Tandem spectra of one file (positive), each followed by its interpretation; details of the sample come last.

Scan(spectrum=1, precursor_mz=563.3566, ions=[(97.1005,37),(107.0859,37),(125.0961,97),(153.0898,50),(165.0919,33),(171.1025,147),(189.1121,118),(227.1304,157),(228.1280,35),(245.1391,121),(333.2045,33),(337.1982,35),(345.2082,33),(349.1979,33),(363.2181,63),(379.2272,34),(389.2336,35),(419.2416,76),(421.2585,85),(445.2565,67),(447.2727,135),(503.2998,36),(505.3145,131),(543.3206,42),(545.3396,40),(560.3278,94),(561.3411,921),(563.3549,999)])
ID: Tentative formulas, best first: C27H51N2O10+ (93% of fragment height). It comes off at 6.7 min.

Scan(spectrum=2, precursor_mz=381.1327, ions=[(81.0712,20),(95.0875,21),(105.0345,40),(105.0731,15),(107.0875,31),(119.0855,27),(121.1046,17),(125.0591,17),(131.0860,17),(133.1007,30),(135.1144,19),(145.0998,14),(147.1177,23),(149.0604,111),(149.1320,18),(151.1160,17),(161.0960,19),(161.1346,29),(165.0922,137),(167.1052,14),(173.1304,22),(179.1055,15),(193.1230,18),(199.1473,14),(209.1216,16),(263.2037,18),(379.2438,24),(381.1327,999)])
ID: Tentative composition C20H22NaO6+. It comes off at 6.6 min.
Peaks:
81.0712 C6H9+
95.0875 C7H11+
105.0345 C7H5O+
107.0875 C8H11+
119.0855 C9H11+
131.0860 C10H11+
147.1177 C11H15+
149.0604 C9H9O2+
161.1346 C12H17+
165.0922 C10H13O2+
193.1230 C12H17O2+ (C8H5NaO4 lost)
381.1327 C20H22NaO6+ (precursor)

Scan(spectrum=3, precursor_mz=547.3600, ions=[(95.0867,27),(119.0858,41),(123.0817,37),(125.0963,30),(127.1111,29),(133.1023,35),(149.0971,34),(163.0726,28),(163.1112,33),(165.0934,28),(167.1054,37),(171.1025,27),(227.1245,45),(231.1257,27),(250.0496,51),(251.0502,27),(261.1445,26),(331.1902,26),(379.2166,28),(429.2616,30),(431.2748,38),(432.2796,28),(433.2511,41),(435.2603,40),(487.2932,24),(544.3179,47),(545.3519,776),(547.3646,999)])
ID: Tentative composition C30H52NaO7+. A better scan would help confirm this. It comes off at 6.9 min.

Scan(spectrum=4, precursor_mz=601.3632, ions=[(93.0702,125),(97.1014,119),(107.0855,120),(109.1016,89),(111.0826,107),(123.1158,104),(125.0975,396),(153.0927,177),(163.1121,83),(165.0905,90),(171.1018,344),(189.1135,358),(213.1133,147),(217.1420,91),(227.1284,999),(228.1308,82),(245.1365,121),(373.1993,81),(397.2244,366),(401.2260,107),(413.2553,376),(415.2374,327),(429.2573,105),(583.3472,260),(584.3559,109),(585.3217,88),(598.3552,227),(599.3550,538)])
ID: Low-mass fragments fit 111.0826 C7H11O+, 97.1014 C7H13+. It comes off at 6.8 min.

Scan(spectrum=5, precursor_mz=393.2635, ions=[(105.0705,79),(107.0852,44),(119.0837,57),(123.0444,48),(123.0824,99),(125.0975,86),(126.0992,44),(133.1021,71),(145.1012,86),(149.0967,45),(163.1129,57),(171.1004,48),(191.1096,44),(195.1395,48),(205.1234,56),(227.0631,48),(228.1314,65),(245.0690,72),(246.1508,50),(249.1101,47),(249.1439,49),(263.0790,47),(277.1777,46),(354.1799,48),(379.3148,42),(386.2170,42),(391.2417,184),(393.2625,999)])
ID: Not annotated. It comes off at 6.7 min.

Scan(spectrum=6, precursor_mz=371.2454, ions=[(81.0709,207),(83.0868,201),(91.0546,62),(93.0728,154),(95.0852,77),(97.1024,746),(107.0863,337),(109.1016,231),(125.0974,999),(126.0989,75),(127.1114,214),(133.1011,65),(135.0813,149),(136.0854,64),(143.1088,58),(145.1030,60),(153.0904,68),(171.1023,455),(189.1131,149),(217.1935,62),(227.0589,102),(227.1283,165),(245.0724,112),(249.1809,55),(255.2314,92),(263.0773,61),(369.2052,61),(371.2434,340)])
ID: Ion C20H35O6+, likely [M+H]+ of C20H34O6; structure open. A better scan would help confirm this. It comes off at 6.7 min.
Peaks:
81.0709 C6H9+
83.0868 C6H11+
91.0546 C7H7+
95.0852 C7H11+
97.1024 C7H13+
107.0863 C8H11+
109.1016 C8H13+
125.0974 C8H13O+
127.1114 C8H15O+
133.1011 C10H13+
135.0813 C9H11O+
143.1088 C8H15O2+
145.1030 C11H13+
153.0904 C9H13O2+
171.1023 C9H15O3+
189.1131 C9H17O4+ (C11H18O2 lost)
217.1935 C16H25+ (C4H10O6 lost)
227.1283 C12H19O4+ (C8H16O2 lost)
255.2314 C16H31O2+ (C4H4O4 lost)
371.2434 C20H35O6+ (precursor)

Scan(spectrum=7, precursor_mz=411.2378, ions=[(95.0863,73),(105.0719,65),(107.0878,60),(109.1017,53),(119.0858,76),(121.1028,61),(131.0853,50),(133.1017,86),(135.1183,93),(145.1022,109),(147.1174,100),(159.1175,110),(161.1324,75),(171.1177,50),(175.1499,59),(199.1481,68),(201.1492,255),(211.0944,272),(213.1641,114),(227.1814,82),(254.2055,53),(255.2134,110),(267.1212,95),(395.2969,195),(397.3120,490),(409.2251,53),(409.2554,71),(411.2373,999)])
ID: Composition C20H36NaO7+; not identified further. It comes off at 6.6 min.
Peaks:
95.0863 C7H11+
105.0719 C8H9+
107.0878 C8H11+
109.1017 C8H13+
119.0858 C9H11+
121.1028 C9H13+
133.1017 C10H13+
135.1183 C10H15+
145.1022 C11H13+
147.1174 C11H15+
159.1175 C12H15+
171.1177 C13H15+
175.1499 C13H19+
201.1492 C11H21O3+
211.0944 C9H16NaO4+
227.1814 C17H23+ (C3H13NaO7 lost)
255.2134 C19H27+ (CH9NaO7 lost)
267.1212 C12H20NaO5+ (C8H16O2 lost)
411.2373 C20H36NaO7+ (precursor)

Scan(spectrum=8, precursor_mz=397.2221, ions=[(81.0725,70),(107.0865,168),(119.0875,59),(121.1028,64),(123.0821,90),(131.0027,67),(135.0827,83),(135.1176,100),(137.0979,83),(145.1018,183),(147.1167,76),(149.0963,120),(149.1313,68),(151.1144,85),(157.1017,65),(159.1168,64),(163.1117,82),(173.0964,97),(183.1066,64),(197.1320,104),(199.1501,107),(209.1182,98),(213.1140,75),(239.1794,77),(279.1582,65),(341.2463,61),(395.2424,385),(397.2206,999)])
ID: Low-mass fragments fit 121.1028 C9H13+, 107.0865 C8H11+. It comes off at 6.5 min.

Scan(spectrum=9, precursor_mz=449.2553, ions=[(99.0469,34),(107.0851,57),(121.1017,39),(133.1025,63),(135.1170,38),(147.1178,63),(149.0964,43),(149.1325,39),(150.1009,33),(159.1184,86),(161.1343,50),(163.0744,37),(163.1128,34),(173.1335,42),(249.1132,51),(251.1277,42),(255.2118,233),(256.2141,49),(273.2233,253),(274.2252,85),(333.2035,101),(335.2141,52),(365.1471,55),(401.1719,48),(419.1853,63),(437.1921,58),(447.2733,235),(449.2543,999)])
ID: Tentative composition C25H37O7+. It comes off at 7.2 min.
Candidates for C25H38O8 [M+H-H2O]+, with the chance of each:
31% Androsterone glucuronide, CC12CCC3C(CCC4CC(OC5OC(C(=O)O)C(O)C(O)C5O)CCC43C)C1CCC2=O
69% other
Peaks:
107.0851 C8H11+
121.1017 C9H13+
133.1025 C10H13+
135.1170 C10H15+
147.1178 C11H15+
149.0964 C10H13O+
149.1325 C11H17+
159.1184 C12H15+
161.1343 C12H17+
163.0744 C10H11O2+
163.1128 C11H15O+
173.1335 C13H17+
249.1132 C14H17O4+
251.1277 C14H19O4+ (C11H18O3 lost)
255.2118 C19H27+ (C6H10O7 lost)
273.2233 C19H29O+ (C6H8O6 lost)
333.2035 C20H29O4+ (C5H8O3 lost)
449.2543 C25H37O7+ (precursor)

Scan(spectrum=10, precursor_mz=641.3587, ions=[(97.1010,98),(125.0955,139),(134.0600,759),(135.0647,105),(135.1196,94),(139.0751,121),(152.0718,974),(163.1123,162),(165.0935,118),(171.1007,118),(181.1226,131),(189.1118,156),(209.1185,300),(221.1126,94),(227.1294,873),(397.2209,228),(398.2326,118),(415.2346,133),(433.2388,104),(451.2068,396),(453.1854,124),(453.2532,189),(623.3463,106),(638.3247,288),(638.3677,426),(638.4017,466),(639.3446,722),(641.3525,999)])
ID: Tentative formulas, best first: C39H49N2O6+ (83% of fragment height). Losses from the precursor: H2O to 623.3463. Low-mass fragments fit 97.1010 C7H13+. It comes off at 6.8 min.

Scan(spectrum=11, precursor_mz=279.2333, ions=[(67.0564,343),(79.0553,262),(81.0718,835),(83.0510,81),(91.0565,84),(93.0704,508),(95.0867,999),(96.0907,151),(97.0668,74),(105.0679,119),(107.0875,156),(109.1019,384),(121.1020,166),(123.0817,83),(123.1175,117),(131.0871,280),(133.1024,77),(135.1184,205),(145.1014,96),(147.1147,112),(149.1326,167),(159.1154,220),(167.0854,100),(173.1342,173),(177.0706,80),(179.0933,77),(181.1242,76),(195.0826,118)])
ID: Likely the lipid FA 18:3 (C18H30O2, [M+H]+). It comes off at 7.1 min.
Peaks:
79.0553 C6H7+
81.0718 C6H9+ (C12H22O2 lost)
83.0510 C5H7O+ (C13H24O lost)
93.0704 C7H9+ (C11H22O2 lost)
95.0867 C7H11+ (C11H20O2 lost)
97.0668 C6H9O+ (C12H22O lost)
107.0875 C8H11+ (C10H20O2 lost)
109.1019 C8H13+ (C10H18O2 lost)
121.1020 C9H13+ (C9H18O2 lost)
123.0817 C8H11O+ (C10H20O lost)
123.1175 C9H15+ (C9H16O2 lost)
131.0871 C10H11+ (C8H20O2 lost)
133.1024 C10H13+ (C8H18O2 lost)
135.1184 C10H15+ (C8H16O2 lost)
145.1014 C11H13+ (C7H18O2 lost)
149.1326 C11H17+ (C7H14O2 lost)
181.1242 C11H17O2+ (C7H14 lost)

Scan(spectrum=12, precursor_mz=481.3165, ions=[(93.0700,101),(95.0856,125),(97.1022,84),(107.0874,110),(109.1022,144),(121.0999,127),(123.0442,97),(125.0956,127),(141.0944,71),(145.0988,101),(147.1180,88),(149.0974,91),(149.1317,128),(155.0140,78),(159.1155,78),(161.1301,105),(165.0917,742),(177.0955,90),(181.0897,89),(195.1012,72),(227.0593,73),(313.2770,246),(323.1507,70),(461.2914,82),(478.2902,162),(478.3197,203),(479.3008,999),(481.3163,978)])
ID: Tentative formulas, best first: C25H46NaO7+ (87% of fragment height). Low-mass fragments fit 109.1022 C8H13+, 107.0874 C8H11+, 97.1022 C7H13+. It comes off at 7.1 min.

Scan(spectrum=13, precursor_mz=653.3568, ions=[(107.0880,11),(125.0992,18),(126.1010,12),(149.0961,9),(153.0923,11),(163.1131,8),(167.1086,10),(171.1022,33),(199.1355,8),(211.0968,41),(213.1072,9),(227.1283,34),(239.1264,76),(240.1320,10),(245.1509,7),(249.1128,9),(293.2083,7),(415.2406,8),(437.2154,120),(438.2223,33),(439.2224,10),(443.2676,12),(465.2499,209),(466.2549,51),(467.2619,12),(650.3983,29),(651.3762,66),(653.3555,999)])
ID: Tentative composition C32H54NaO12+. It comes off at 7.2 min.
Peaks:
153.0923 C9H13O2+
167.1086 C10H15O2+
171.1022 C9H15O3+
653.3555 C32H54NaO12+ (precursor)

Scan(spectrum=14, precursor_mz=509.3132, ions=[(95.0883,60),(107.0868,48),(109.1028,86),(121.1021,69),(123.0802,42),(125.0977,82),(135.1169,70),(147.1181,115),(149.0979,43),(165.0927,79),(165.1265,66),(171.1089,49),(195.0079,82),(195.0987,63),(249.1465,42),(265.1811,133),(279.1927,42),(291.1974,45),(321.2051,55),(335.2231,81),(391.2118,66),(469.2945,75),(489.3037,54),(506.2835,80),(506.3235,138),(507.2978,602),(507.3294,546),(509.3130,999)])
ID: Low-mass fragments fit 121.1021 C9H13+, 109.1028 C8H13+, 107.0868 C8H11+. It comes off at 7.1 min.

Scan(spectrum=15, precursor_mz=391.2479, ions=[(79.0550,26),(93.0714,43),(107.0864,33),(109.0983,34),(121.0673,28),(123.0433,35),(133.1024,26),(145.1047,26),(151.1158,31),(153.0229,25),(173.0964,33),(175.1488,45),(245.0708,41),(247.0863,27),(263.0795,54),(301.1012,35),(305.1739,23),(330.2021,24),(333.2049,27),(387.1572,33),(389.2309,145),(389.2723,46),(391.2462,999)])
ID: Tentative composition C21H36NaO5+. A better scan would help confirm this. It comes off at 6.8 min.

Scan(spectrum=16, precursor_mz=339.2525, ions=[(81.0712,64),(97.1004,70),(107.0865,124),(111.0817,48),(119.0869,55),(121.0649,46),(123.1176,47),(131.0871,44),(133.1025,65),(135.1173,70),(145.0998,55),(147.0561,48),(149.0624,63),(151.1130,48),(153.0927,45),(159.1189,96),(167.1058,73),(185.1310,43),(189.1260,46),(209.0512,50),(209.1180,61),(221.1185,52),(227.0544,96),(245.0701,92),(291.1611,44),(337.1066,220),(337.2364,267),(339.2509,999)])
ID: Low-mass fragments fit 107.0865 C8H11+, 97.1004 C7H13+, 81.0712 C6H9+. It comes off at 6.8 min.

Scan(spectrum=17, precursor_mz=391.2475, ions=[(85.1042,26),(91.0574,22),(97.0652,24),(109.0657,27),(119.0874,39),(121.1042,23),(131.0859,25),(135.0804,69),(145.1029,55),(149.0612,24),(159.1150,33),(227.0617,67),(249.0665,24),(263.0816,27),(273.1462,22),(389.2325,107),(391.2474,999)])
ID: Tentative composition C21H36NaO5+. A better scan would help confirm this. It comes off at 6.9 min.
Candidates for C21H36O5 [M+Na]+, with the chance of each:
24% Beta-Cortol, CC12CCC(O)CC1CCC1C2C(O)CC2(C)C1CCC2(O)C(O)CO
76% other
Peaks:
97.0652 C6H9O+
109.0657 C7H9O+
119.0874 C9H11+
131.0859 C10H11+
135.0804 C9H11O+
145.1029 C11H13+
149.0612 C9H9O2+
273.1462 C15H22NaO3+ (C6H14O2 lost)
391.2474 C21H36NaO5+ (precursor)

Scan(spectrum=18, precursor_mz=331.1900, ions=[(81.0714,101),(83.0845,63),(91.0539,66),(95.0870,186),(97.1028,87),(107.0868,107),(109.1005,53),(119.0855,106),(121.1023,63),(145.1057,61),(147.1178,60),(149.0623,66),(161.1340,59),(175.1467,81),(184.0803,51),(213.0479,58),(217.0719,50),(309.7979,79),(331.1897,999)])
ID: Tentative composition C20H27O4+. A better scan would help confirm this. It comes off at 7.0 min.
Peaks:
81.0714 C6H9+
83.0845 C6H11+
91.0539 C7H7+
95.0870 C7H11+
97.1028 C7H13+
107.0868 C8H11+
109.1005 C8H13+
119.0855 C9H11+
121.1023 C9H13+
147.1178 C11H15+ (C9H12O4 lost)
161.1340 C12H17+ (C8H10O4 lost)
175.1467 C13H19+ (C7H8O4 lost)
331.1897 C20H27O4+ (precursor)

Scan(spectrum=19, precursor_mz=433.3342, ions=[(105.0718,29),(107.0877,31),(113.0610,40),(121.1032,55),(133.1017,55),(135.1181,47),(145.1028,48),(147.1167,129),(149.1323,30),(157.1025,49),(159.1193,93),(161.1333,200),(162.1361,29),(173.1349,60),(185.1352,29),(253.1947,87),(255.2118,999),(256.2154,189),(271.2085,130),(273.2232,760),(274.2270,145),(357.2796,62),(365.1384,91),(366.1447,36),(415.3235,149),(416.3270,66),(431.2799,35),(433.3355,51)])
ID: [M+H]+ of C27H44O4; a weak lead is Barbourgenin, CC1C2C(CC3C4CCC5CC(O)CCC5(C)C4CCC32C)OC12CCC(CO)CO2 or something close to it. It comes off at 7.3 min.
Peaks:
113.0610 C6H9O2+
121.1032 C9H13+
133.1017 C10H13+
135.1181 C10H15+
145.1028 C11H13+
147.1167 C11H15+
157.1025 C12H13+
161.1333 C12H17+
173.1349 C13H17+
255.2118 C19H27+ (C8H18O4 lost)
271.2085 C19H27O+ (C8H18O3 lost)
273.2232 C19H29O+ (C8H16O3 lost)
357.2796 C24H37O2+ (C3H8O2 lost)
415.3235 C27H43O3+ (H2O lost)
433.3355 C27H45O4+ (precursor)

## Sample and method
Organism: Homo sapiens
Mass spectrometer: maXis
Preparation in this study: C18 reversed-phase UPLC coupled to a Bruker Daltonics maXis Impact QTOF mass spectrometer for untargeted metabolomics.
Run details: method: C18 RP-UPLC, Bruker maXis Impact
Data set: ONR Fecal match - ONR Plasma match
Accession: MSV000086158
